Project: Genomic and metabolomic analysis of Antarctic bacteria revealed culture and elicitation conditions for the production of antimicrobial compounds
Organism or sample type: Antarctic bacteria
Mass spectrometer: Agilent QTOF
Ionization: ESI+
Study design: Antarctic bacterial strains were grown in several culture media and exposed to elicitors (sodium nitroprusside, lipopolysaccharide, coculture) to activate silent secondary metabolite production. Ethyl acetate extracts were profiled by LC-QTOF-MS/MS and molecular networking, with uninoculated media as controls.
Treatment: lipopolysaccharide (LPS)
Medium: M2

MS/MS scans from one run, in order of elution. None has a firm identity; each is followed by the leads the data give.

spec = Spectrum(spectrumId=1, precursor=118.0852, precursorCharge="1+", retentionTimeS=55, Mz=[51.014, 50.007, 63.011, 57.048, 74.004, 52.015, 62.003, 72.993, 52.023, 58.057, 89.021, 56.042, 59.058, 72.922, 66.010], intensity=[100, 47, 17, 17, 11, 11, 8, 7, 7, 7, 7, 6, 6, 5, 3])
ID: Composition C5H12NO2+; not identified further. A better scan would help confirm this. Some main peaks are unassigned, so the spectrum may be mixed.

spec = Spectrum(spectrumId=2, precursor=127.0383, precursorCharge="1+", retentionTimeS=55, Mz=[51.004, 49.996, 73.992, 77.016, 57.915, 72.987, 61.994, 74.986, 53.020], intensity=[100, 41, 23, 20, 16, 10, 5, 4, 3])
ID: Best ion formula, uncertain: C6H7O3+. A better scan would help confirm this. Some main peaks are unassigned, so the spectrum may be mixed.

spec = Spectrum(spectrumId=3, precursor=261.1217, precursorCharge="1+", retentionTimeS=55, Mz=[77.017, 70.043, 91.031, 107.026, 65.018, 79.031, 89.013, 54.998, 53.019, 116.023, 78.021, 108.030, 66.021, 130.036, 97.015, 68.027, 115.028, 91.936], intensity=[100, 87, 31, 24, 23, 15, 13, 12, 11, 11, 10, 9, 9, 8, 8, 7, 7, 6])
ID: Composition C14H17N2O3+; not identified further. A better scan would help confirm this. Some main peaks are unassigned, so the spectrum may be mixed.

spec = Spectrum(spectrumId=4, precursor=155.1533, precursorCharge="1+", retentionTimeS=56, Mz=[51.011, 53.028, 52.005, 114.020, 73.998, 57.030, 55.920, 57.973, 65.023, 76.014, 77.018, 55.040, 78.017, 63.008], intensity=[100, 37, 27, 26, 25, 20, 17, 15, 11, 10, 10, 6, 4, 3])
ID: Best ion formula, uncertain: C9H19N2+. A better scan would help confirm this. Some main peaks are unassigned, so the spectrum may be mixed.

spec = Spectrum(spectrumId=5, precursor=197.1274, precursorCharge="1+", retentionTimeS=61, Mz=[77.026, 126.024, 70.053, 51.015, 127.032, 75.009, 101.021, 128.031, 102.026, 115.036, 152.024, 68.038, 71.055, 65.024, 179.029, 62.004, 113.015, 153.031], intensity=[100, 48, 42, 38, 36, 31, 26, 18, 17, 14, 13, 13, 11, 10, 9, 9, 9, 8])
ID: Best ion formula, uncertain: C10H17N2O2+. A better scan would help confirm this. Some main peaks are unassigned, so the spectrum may be mixed.

spec = Spectrum(spectrumId=6, precursor=263.1374, precursorCharge="1+", retentionTimeS=61, Mz=[77.025, 91.038, 55.045, 107.032, 51.015, 79.039, 64.017, 65.026, 56.040, 113.020, 167.046, 78.028, 55.008, 92.042, 78.006, 96.024, 70.008, 95.032], intensity=[100, 60, 41, 41, 29, 18, 17, 15, 15, 15, 15, 14, 13, 13, 11, 10, 9, 9], annotation=["", "C3H7O3+", "", "", "", "C2H7O3+", "C4H2N+", "", "", "", "C7H7N2O3+ loss of C7H12", "", "", "", "", "", "", ""])
ID: Ion C14H19N2O3+, likely [M+H]+ of C14H18N2O3; structure open. A better scan would help confirm this.

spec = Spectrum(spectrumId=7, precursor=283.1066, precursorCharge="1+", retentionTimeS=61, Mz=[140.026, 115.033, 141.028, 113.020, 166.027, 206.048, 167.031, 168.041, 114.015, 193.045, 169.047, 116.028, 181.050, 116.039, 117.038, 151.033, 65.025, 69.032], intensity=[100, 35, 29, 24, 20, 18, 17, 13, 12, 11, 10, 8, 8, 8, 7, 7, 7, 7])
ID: Composition C16H15N2O3+; not identified further. A better scan would help confirm this. Some main peaks are unassigned, so the spectrum may be mixed.

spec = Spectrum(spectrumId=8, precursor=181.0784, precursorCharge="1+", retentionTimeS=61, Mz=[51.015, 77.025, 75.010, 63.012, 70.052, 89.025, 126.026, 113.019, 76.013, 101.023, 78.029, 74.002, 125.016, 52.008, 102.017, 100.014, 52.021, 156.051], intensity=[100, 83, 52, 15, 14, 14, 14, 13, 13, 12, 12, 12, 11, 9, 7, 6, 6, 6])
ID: Losses from the precursor: C4H8 to 125.016.

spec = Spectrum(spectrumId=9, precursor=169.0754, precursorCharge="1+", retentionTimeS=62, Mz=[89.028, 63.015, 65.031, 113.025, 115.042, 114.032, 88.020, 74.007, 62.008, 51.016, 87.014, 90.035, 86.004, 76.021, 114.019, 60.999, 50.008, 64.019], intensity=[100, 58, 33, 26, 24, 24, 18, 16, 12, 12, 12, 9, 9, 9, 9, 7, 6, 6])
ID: Composition C11H9N2+; not identified further. A better scan would help confirm this. Some main peaks are unassigned, so the spectrum may be mixed.

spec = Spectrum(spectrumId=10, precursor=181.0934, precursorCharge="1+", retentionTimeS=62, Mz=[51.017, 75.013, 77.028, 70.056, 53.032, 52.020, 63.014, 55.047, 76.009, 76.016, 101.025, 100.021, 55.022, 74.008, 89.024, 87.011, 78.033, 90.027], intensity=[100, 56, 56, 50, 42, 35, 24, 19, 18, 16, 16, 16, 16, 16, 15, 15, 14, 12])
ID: No annotation.

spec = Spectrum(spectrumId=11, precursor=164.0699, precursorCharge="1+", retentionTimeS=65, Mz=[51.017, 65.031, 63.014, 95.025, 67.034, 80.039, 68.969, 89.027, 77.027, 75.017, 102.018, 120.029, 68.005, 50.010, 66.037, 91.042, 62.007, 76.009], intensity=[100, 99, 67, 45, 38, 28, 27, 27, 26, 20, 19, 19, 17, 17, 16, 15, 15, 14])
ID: Best ion formula, uncertain: C9H10NO2+. A better scan would help confirm this. Some main peaks are unassigned, so the spectrum may be mixed.

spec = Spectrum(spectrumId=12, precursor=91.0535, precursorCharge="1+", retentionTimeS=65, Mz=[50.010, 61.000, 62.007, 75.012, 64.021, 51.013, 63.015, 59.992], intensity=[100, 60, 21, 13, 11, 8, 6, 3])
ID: Best ion formula, uncertain: C7H7+. A better scan would help confirm this. Some main peaks are unassigned, so the spectrum may be mixed.

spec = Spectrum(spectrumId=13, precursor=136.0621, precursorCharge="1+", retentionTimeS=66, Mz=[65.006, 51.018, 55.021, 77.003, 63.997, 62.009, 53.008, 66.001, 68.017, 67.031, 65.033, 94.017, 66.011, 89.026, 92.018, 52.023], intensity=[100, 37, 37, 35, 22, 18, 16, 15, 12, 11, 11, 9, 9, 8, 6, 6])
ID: Best ion formula, uncertain: C5H6N5+. A better scan would help confirm this. Some main peaks are unassigned, so the spectrum may be mixed.

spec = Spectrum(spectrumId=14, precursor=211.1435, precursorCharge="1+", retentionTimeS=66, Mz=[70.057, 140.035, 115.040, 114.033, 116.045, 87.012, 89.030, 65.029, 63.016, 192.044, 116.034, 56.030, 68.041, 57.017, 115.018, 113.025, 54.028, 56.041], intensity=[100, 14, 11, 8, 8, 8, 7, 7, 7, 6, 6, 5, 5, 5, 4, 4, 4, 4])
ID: Best ion formula, uncertain: C11H19N2O2+. A better scan would help confirm this. Some main peaks are unassigned, so the spectrum may be mixed.

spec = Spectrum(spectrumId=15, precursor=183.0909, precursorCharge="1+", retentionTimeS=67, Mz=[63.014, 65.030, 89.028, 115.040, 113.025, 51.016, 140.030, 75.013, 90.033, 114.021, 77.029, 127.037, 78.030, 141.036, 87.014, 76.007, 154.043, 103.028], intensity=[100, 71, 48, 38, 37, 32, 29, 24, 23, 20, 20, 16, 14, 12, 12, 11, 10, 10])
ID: Best ion formula, uncertain: C12H11N2+. A better scan would help confirm this. Some main peaks are unassigned, so the spectrum may be mixed.

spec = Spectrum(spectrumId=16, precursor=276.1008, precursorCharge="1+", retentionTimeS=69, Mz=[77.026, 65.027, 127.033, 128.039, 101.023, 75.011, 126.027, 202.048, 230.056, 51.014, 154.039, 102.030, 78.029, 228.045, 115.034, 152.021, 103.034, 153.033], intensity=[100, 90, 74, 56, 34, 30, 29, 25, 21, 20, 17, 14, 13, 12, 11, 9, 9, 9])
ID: Ranked ion formulas (unconfirmed): C10H18N3O4S+ (score 0.13, explains 76%).

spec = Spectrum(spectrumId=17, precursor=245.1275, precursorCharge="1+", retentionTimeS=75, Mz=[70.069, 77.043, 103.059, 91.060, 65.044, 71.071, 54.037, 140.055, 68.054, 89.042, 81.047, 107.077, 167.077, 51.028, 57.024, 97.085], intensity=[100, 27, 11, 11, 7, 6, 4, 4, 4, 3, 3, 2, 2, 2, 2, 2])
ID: Ion C14H17N2O2+, likely [M+H]+ of C14H16N2O2; structure open. Some main peaks are unassigned, so the spectrum may be mixed.

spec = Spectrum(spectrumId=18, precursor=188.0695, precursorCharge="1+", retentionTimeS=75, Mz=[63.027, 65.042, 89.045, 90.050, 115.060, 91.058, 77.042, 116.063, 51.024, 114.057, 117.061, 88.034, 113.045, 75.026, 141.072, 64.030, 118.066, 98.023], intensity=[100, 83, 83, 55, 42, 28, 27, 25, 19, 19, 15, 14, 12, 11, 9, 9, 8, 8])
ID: Best ion formula, uncertain: C11H10NO2+. Some main peaks are unassigned, so the spectrum may be mixed.

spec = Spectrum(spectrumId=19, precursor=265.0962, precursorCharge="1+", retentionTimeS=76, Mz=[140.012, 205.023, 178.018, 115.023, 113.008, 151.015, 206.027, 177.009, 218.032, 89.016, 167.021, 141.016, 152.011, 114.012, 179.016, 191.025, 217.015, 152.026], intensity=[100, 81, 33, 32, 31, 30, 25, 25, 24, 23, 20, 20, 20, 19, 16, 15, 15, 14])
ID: Composition C16H13N2O2+; not identified further. A better scan would help confirm this. Some main peaks are unassigned, so the spectrum may be mixed.

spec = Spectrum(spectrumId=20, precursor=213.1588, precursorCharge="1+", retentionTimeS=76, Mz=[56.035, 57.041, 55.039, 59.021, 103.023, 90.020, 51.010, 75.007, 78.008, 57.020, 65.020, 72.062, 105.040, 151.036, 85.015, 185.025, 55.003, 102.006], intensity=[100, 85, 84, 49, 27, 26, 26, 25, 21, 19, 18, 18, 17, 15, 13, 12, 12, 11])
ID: Best ion formula, uncertain: C11H21N2O2+. A better scan would help confirm this. Some main peaks are unassigned, so the spectrum may be mixed.

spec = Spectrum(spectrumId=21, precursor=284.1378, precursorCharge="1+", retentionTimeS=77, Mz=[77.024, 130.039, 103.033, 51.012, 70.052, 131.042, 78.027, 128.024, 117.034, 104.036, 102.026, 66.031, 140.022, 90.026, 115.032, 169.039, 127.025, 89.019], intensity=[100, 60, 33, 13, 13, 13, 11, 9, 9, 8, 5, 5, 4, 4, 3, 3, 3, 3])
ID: Composition C16H18N3O2+; not identified further. A better scan would help confirm this. Some main peaks are unassigned, so the spectrum may be mixed.

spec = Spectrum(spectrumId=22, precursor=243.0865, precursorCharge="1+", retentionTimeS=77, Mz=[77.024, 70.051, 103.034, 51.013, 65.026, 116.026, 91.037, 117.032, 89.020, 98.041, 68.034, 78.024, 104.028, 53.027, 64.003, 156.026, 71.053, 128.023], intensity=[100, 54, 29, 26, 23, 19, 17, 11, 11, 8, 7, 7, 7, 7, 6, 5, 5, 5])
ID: Composition C12H11N4O2+; not identified further. A better scan would help confirm this. Some main peaks are unassigned, so the spectrum may be mixed.

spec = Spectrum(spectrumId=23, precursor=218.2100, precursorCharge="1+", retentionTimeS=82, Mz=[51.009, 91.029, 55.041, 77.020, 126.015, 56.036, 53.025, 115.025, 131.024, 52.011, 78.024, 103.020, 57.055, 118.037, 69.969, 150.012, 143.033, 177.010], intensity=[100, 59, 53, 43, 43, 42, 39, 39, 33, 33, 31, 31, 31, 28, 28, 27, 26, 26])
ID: Best ion formula, uncertain: C12H28NO2+. A better scan would help confirm this. Some main peaks are unassigned, so the spectrum may be mixed.

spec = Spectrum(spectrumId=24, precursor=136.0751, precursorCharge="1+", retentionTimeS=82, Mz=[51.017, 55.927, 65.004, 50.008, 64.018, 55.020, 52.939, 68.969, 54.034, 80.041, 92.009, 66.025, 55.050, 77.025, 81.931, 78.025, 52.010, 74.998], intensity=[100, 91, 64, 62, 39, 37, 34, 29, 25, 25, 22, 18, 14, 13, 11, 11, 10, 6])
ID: Composition C8H10NO+; not identified further. A better scan would help confirm this. Some main peaks are unassigned, so the spectrum may be mixed.

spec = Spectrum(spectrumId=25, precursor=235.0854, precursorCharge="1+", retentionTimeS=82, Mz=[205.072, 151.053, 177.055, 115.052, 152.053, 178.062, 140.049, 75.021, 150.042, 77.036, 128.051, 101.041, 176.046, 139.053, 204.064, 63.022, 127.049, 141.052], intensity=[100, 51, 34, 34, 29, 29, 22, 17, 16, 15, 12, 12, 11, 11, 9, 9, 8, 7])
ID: Composition C15H11N2O+; not identified further. A better scan would help confirm this.
